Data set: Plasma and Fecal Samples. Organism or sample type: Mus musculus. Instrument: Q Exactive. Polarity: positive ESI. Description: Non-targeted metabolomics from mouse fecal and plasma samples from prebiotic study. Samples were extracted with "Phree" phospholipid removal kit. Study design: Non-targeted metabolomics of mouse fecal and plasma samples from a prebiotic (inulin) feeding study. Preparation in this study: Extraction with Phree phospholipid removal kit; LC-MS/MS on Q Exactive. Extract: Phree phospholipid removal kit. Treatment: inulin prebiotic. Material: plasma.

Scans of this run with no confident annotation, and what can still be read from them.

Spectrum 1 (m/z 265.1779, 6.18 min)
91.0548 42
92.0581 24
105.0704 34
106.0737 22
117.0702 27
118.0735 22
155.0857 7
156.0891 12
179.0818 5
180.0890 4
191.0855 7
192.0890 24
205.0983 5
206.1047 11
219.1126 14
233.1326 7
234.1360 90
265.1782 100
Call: Ion formula probably C19H22N+. What was isolated is the M+1 isotope of that ion.

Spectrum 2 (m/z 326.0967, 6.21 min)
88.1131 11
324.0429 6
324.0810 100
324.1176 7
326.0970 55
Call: Ranked ion formulas (unconfirmed): C17H16N3O2S+ 0.25.

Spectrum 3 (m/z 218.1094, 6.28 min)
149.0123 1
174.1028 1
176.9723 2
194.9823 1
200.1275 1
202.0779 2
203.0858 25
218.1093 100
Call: Ranked ion formulas (unconfirmed): C12H13FN3+ 0.16.
